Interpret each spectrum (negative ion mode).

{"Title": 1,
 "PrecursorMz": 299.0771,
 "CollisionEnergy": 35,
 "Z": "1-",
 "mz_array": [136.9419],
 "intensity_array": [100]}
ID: Ion formula probably C13H15O8-. Possibly formed in the source. Some main peaks are unassigned, so the spectrum may be mixed. Retention 2070 s.

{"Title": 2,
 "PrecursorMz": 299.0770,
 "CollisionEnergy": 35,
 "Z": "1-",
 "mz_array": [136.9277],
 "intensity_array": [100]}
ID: Ion formula probably C13H15O8-. Possibly formed in the source. Some main peaks are unassigned, so the spectrum may be mixed. Retention 2071 s.

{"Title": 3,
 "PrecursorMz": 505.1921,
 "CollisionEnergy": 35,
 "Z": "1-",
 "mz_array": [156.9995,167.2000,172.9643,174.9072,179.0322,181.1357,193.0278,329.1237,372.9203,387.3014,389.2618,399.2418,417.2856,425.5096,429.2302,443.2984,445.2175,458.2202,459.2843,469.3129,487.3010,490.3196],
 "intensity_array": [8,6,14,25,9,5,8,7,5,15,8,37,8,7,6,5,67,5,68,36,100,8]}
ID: Ion formula probably C22H33O13-. This scan alone may not settle the call. Some main peaks are unassigned, so the spectrum may be mixed. Retention 2124 s.

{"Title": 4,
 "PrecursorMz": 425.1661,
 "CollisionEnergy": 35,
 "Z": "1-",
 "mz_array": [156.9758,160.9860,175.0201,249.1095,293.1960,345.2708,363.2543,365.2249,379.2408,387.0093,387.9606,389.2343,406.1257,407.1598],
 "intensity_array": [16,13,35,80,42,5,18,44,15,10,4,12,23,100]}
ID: Ion formula probably C17H29O12-. This scan alone may not settle the call. Some main peaks are unassigned, so the spectrum may be mixed. Retention 2100 s.

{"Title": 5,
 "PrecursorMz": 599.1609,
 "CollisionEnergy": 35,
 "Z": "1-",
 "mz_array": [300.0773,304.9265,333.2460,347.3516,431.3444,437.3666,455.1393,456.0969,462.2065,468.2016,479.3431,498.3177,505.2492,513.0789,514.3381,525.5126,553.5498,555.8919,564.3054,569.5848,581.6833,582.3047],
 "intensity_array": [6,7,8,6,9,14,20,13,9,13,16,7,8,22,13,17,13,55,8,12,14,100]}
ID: Ion formula probably C26H31O16-. This scan alone may not settle the call. Some main peaks are unassigned, so the spectrum may be mixed. Retention 2078 s.

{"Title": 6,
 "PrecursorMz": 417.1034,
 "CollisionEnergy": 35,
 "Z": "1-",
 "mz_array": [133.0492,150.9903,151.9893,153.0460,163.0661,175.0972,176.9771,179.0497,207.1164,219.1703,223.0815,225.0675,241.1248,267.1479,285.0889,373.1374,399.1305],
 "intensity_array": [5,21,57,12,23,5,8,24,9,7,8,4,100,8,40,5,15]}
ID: Ion formula C17H21O12-; adduct and structure open. This scan alone may not settle the call. Some main peaks are unassigned, so the spectrum may be mixed. Retention 2116 s.

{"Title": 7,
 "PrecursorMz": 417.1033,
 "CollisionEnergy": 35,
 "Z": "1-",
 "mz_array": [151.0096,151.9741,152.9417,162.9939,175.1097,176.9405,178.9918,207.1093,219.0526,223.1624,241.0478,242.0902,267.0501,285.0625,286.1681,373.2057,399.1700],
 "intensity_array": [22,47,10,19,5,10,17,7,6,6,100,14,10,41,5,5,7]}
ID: Ion formula C17H21O12-; adduct and structure open. This scan alone may not settle the call. Some main peaks are unassigned, so the spectrum may be mixed. Retention 2086 s.

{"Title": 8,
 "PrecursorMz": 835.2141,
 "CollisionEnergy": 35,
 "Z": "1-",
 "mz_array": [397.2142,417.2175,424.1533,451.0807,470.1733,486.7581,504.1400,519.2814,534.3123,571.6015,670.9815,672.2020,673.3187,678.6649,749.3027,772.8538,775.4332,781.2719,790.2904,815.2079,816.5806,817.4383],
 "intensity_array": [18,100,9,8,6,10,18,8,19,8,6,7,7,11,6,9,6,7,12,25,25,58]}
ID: Ion formula C34H43O24-; adduct and structure open. Another ion of the same compound would help confirm this. Some main peaks are unassigned, so the spectrum may be mixed. Retention 2088 s.

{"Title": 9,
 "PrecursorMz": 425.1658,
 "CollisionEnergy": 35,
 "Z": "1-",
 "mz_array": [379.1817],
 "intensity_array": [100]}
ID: Ion formula C17H29O12-; adduct and structure open. Another ion of the same compound would help confirm this. Some main peaks are unassigned, so the spectrum may be mixed. Retention 2134 s.

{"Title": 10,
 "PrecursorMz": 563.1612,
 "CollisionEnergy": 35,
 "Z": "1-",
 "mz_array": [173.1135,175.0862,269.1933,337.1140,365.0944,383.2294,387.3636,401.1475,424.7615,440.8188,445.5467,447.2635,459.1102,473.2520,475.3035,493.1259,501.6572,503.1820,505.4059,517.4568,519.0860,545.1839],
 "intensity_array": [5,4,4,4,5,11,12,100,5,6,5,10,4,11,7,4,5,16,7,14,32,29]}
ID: Ion formula probably C23H31O16-. Some main peaks are unassigned, so the spectrum may be mixed. Retention 2103 s.

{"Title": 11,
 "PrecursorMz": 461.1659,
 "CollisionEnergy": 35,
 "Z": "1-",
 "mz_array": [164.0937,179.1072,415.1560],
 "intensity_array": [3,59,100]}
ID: Ion formula probably C20H29O12-. Retention 2136 s.

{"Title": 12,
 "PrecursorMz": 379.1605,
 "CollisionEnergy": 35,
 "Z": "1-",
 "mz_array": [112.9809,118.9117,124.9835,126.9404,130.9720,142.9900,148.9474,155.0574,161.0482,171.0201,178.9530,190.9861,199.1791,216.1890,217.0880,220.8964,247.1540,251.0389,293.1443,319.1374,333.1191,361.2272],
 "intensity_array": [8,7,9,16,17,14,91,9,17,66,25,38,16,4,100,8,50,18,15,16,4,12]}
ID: Ion formula probably C16H27O10-. Some main peaks are unassigned, so the spectrum may be mixed. Retention 2123 s.

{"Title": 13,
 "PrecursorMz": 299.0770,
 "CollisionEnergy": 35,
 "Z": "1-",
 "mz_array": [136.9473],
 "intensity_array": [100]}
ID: Ion formula C13H15O8-; adduct and structure open. This scan alone may not settle the call. Some main peaks are unassigned, so the spectrum may be mixed. Retention 2102 s.

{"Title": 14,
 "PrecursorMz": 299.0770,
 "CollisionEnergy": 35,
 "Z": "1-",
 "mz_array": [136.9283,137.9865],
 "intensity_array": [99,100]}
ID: Ion formula C13H15O8-; adduct and structure open. This scan alone may not settle the call. Some main peaks are unassigned, so the spectrum may be mixed. Retention 2095 s.

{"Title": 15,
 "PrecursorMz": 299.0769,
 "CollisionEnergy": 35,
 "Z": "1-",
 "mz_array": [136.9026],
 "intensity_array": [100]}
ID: Ion formula C13H15O8-; adduct and structure open. This scan alone may not settle the call. Some main peaks are unassigned, so the spectrum may be mixed. Retention 2106 s.

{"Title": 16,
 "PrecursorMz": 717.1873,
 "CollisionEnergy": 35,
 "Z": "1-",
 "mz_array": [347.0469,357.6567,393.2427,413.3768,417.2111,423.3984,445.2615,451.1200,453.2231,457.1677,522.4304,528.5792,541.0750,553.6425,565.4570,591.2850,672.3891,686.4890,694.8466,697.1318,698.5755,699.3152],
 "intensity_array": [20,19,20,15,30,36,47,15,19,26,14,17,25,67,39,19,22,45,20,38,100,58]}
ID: Ion formula probably C30H37O20-. Some main peaks are unassigned, so the spectrum may be mixed. Retention 2087 s.

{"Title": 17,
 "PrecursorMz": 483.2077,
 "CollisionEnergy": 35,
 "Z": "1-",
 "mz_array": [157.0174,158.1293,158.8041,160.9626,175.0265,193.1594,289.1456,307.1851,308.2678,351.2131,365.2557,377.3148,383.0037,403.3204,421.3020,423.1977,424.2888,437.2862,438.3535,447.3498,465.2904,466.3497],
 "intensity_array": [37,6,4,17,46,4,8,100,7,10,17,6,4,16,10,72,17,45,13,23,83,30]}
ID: Ion formula C20H35O13-; adduct and structure open. This scan alone may not settle the call. Some main peaks are unassigned, so the spectrum may be mixed. Retention 2117 s.

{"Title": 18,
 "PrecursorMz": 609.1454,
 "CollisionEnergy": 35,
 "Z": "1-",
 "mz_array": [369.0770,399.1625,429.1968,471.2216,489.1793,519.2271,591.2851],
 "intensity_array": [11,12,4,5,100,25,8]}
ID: Ion formula C27H29O16-; adduct and structure open. This scan alone may not settle the call. Retention 2101 s.

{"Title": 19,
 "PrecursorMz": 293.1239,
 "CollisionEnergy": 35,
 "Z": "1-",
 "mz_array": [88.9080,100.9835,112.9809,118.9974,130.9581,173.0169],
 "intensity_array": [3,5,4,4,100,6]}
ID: Ion formula C12H21O8-; adduct and structure open. This scan alone may not settle the call. Some main peaks are unassigned, so the spectrum may be mixed. Retention 2120 s.

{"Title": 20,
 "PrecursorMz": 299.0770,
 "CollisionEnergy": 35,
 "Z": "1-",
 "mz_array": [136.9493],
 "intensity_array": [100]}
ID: Ion formula C13H15O8-; adduct and structure open. This scan alone may not settle the call. Some main peaks are unassigned, so the spectrum may be mixed. Retention 2104 s.

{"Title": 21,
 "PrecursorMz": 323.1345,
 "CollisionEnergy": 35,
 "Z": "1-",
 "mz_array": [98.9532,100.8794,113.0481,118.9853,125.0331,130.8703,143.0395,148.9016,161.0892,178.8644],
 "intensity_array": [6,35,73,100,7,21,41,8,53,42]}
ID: Ion formula C13H23O9-; adduct and structure open. This scan alone may not settle the call. Some main peaks are unassigned, so the spectrum may be mixed. Retention 2078 s.

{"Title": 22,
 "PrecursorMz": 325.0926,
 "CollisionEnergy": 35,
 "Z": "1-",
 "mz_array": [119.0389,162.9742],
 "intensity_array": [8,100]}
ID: Ion formula probably C15H17O8-. Another ion of the same compound would help confirm this. Some main peaks are unassigned, so the spectrum may be mixed. Retention 2144 s.

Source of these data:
Listed for the study as a whole: Petroselinum crispum, blank sample
Acquired on: LTQ-FT (Thermo Fisher Scientific)
Sample metadata: cultivar: Paramount; treatment: cultivation shelf grown; tissue: shoot; organism: Petroselinum crispum
Title: LC-MS analysis of parsley
